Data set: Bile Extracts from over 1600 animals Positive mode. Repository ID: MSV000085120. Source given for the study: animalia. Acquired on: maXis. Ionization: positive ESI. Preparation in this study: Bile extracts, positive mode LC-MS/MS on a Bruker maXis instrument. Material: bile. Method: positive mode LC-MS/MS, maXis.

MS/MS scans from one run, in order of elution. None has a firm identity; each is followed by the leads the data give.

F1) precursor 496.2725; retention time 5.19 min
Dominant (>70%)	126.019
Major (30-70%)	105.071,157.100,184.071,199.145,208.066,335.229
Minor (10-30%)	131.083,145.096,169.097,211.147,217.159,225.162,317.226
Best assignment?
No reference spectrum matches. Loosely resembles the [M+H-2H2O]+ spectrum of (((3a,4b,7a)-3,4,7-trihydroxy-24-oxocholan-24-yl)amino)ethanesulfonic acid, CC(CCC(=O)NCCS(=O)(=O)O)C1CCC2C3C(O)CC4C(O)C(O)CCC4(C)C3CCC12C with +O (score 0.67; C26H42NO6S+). No confident formula.

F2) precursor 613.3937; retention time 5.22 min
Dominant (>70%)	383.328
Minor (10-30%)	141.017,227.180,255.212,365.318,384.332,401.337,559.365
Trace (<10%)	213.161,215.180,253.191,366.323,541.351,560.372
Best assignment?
[M+H]+ of C33H56O10; a weak lead is cholestane-3,7,12,25-tetrol-3-glucuronide, CC(CCCC(C)(C)O)C1CCC2C3C(O)CC4CC(OC5OC(C(=O)O)C(O)C(O)C5O)CCC4(C)C3CC(O)C12C or something close to it.
Assigned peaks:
- 141.017 = C6H5O4+
- 215.180 = C16H23+
- 227.180 = C17H23+
- 255.212 = C19H27+
- 383.328 = C27H43O+
- 541.351 = C33H49O6+ loss of H8O4
- 559.365 = C33H51O7+ loss of 3 H2O
Possible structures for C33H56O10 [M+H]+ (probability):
- cholestane-3,7,12,25-tetrol-3-glucuronide, CC(CCCC(C)(C)O)C1CCC2C3C(O)CC4CC(OC5OC(C(=O)O)C(O)C(O)C5O)CCC4(C)C3CC(O)C12C, p=19%
- none of these, p=81%

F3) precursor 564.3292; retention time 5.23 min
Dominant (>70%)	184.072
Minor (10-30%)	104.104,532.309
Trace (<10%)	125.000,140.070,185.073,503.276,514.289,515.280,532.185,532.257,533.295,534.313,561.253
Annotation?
Best ion formula, uncertain: C27H51NO9P+.
Assigned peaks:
- 125.000 = C2H6O4P+
- 503.276 = C25H44O8P+ loss of C2H7NO
Possible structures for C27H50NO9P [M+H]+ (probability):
- CC(=O)CCCCCCC(=O)CCC(COP(=O)([O-])OCC[N+](C)(C)C)OC(=O)CCCCCCC(C)=O, p=10%
- none of these, p=90%

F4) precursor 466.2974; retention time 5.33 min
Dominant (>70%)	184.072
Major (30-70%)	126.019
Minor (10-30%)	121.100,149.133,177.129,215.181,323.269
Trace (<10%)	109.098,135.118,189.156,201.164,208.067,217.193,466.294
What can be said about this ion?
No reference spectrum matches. No confident formula. Fragments with one fitting formula: 149.133 C11H17+, 135.118 C10H15+.

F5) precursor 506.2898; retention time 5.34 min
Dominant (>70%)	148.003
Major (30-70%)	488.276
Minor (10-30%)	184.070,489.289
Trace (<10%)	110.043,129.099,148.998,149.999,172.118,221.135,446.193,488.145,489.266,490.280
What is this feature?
Likely Taurolithocholic acid, CC(CCC(=O)NCCS(=O)(=O)O)C1CCC2C3CCC4CC(O)CCC4(C)C3CCC12C or a close isomer (C26H45NO5S, [M+Na]+). Likely class: Steroids and steroid derivatives.
Assigned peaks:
- 488.276 = C26H43NNaO4S+ loss of H2O
- 489.266 = C26H42NaO5S+ loss of NH3
Possible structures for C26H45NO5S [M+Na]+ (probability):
- CC(CCC(=O)NCCS(=O)(=O)O)C1CCC2C3C(O)CC4CCCCC4(C)C3CCC12C, p=8%
- Taurolithocholic acid, CC(CCC(=O)NCCS(=O)(=O)O)C1CCC2C3CCC4CC(O)CCC4(C)C3CCC12C, p=7%
- none of these, p=85%

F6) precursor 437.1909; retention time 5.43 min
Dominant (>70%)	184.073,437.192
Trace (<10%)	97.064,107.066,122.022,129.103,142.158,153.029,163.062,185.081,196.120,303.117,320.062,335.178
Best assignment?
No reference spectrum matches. Candidate ion formulas, none certain: C21H29N2O8+ 0.14. Fragments with one fitting formula: 129.103 C6H13N2O+.

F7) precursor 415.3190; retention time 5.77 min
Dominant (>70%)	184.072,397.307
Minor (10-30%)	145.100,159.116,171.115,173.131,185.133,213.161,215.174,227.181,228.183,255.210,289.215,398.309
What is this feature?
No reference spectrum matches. No confident formula. Mass differences fit H2O to 397.307.

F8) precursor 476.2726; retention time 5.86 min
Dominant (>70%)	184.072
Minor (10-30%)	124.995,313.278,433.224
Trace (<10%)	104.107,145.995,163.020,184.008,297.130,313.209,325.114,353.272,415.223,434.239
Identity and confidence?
Best ion formula, uncertain: C21H44NNaO7P+. Likely class: Glycerophospholipids. This scan alone may not settle the call.
Assigned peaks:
- 415.223 = C19H37NaO6P+ loss of C2H7NO

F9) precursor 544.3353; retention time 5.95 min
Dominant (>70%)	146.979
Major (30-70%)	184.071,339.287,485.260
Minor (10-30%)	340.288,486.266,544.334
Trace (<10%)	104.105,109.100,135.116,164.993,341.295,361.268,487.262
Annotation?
Ion formula C26H52NNaO7P+; adduct and structure open. Likely class: Glycerophospholipids.
Assigned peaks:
- 485.260 = C23H43NaO7P+ loss of C3H9N
- 544.334 = C26H52NNaO7P+ precursor

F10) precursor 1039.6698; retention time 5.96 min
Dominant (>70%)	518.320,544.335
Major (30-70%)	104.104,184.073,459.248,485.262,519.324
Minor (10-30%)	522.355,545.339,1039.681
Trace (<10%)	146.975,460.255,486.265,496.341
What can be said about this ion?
Best ion formula, uncertain: C52H101N2O14P2+. This scan alone may not settle the call.

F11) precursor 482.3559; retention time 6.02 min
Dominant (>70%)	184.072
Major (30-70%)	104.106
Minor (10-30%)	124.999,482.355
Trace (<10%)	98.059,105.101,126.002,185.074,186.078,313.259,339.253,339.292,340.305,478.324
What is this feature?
Likely the lipid LPC O-16:0 (C24H52NO6P, [M+H]+).
Assigned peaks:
- 104.106 = C5H14NO+
- 124.999 = C2H6O4P+
- 339.292 = C21H39O3+ loss of C3H14NO3P
- 482.355 = C24H53NO6P+ precursor

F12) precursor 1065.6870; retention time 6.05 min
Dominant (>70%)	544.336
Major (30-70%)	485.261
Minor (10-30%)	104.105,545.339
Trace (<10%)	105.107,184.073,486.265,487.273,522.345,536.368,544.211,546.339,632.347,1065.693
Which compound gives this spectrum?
Ion formula C52H104N2NaO14P2+; adduct and structure open. Some main peaks are unassigned, so the spectrum may be mixed.

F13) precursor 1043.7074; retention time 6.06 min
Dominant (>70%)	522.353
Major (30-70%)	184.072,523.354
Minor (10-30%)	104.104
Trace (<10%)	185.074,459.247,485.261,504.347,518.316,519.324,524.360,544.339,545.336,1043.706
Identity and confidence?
Ion formula C52H105N2O14P2+; adduct and structure open. Some main peaks are unassigned, so the spectrum may be mixed.

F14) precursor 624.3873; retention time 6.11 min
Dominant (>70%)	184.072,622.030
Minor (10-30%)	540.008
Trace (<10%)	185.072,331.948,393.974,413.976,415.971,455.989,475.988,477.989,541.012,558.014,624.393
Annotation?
Tentatively the lipid PC 22:1;O2 (C30H58NO10P, [M+H]+).

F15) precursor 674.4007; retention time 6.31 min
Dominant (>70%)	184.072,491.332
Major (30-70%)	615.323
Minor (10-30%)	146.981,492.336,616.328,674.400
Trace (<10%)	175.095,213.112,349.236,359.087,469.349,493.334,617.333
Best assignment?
Tentatively the lipid PC 24:1;O2 (C32H62NO10P, [M+Na]+).
Assigned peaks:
- 146.981 = C2H5NaO4P+
- 175.095 = C8H15O4+
- 615.323 = C29H53NaO10P+ loss of C3H9N
- 674.400 = C32H62NNaO10P+ precursor

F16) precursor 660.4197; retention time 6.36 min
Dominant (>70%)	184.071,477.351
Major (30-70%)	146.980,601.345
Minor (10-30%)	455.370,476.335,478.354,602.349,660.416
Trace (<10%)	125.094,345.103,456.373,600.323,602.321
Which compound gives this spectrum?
Best ion formula, uncertain: C32H64NNaO9P+.
Assigned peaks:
- 125.094 = C6H14NaO+
- 601.345 = C29H55NaO9P+ loss of C3H9N
- 660.416 = C32H64NNaO9P+ precursor

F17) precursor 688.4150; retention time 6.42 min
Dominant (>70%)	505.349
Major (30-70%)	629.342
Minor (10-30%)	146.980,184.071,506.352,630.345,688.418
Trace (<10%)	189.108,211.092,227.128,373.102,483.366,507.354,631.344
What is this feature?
Tentatively the lipid PC 25:1;O2 (C33H64NO10P, [M+Na]+).
Assigned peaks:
- 211.092 = C9H16NaO4+
- 227.128 = C12H19O4+
- 629.342 = C30H55NaO10P+ loss of C3H9N
- 688.418 = C33H64NNaO10P+ precursor

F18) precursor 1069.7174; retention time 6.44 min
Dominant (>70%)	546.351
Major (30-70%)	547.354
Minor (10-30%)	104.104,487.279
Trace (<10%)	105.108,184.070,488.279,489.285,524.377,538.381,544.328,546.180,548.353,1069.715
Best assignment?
Ion formula C52H108N2NaO14P2+; adduct and structure open. Some main peaks are unassigned, so the spectrum may be mixed.

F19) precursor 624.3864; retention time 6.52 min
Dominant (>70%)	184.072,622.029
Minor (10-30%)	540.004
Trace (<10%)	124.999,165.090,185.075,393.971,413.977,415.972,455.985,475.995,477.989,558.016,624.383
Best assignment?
Tentatively the lipid PC 22:1;O2 (C30H58NO10P, [M+H]+).

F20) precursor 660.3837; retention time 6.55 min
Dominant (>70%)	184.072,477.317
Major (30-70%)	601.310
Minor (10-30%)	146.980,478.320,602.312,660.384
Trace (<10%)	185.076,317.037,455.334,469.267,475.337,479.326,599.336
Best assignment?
Best ion formula, uncertain: C31H60NNaO10P+.
Assigned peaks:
- 469.267 = C23H43NaO6P+ loss of C8H17NO4
- 599.336 = C29H53NaO9P+ loss of C2H7NO
- 601.310 = C28H51NaO10P+ loss of C3H9N
- 660.384 = C31H60NNaO10P+ precursor

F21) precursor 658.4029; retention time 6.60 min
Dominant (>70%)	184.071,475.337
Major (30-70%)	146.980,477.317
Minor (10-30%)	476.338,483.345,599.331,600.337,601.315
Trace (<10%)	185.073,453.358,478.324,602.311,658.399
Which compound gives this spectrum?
Best ion formula, uncertain: C32H62NNaO9P+. Likely class: Glycerophospholipids.
Assigned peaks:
- 477.317 = C26H46NaO6+ loss of C6H16NO3P
- 599.331 = C29H53NaO9P+ loss of C3H9N
- 658.399 = C32H62NNaO9P+ precursor

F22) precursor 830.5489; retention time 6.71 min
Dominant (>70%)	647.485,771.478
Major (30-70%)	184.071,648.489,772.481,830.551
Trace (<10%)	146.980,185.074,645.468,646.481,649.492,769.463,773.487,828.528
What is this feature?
Likely the lipid PC 34:1;O3 (C42H82NO11P, [M+Na]+).
Assigned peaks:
- 146.980 = C2H5NaO4P+
- 771.478 = C39H73NaO11P+ loss of C3H9N
- 830.551 = C42H82NNaO11P+ precursor

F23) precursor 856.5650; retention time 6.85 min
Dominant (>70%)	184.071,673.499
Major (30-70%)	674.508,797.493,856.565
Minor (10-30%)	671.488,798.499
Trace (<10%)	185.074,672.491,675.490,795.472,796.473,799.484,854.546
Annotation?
Best ion formula, uncertain: C44H84NNaO11P+.
Assigned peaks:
- 797.493 = C41H75NaO11P+ loss of C3H9N
- 856.565 = C44H84NNaO11P+ precursor

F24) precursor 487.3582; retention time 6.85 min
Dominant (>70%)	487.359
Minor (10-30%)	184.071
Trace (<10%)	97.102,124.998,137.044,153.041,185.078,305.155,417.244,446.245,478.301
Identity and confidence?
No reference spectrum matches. Candidate ion formulas, none certain: C25H52NaO7+ 0.15.

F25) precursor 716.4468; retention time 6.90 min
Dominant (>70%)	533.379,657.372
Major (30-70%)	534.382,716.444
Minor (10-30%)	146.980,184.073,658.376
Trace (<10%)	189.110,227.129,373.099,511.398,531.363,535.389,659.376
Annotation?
Tentatively the lipid PC 27:1;O2 (C35H68NO10P, [M+Na]+). Another ion of the same compound would help confirm this.
Assigned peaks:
- 227.129 = C12H19O4+
- 657.372 = C32H59NaO10P+ loss of C3H9N
- 716.444 = C35H68NNaO10P+ precursor

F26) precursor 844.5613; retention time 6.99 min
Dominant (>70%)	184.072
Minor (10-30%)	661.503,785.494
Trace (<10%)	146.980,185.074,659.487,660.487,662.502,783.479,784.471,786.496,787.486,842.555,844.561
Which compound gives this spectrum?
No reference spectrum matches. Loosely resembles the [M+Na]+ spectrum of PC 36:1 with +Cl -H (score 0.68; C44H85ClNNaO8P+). No confident formula. Mass differences fit C3H9N to 785.494.

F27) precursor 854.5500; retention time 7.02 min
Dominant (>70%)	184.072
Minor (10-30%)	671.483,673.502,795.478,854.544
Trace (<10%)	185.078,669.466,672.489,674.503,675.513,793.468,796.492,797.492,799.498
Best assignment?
Likely formula C46H80NO11P ([M+H]+, ion C46H81NO11P+). This scan alone may not settle the call.
Assigned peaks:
- 795.478 = C43H72O11P+ loss of C3H9N
- 797.492 = C43H74O11P+ loss of C3H7N
Possible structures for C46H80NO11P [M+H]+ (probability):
- PC(18:4(6Z,9Z,12Z,15Z)/PGF1alpha), CCC=CCC=CCC=CCC=CCCCCC(=O)OCC(COP(=O)([O-])OCC[N+](C)(C)C)OC(=O)CCCCCCC1C(O)CC(O)C1C=CC(O)CCCCC, p=10%
- CCC=CCC(O)C=CC1C2CC(OO2)C1CC=CCCCC(=O)OC(COC(=O)CCCCCCCC=CCCCCCCCC)COP(=O)([O-])OCC[N+](C)(C)C, p=4%
- none of these, p=86%

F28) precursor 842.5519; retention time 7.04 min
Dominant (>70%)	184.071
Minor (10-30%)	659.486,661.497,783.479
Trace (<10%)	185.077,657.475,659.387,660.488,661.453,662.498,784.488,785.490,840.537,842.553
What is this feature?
Best ion formula, uncertain: C43H82NNaO11P+.
Assigned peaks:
- 783.479 = C40H73NaO11P+ loss of C3H9N
- 785.490 = C40H75NaO11P+ loss of C3H7N
- 842.553 = C43H82NNaO11P+ precursor

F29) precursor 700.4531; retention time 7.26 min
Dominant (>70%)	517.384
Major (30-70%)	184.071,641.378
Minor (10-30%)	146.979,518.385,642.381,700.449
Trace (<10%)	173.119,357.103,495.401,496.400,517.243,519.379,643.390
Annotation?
Likely formula C35H68NO9P ([M+Na]+, ion C35H68NNaO9P+). Likely class: Glycerophospholipids.
Assigned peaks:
- 641.378 = C32H59NaO9P+ loss of C3H9N
- 643.390 = C32H61NaO9P+ loss of C3H7N
- 700.449 = C35H68NNaO9P+ precursor
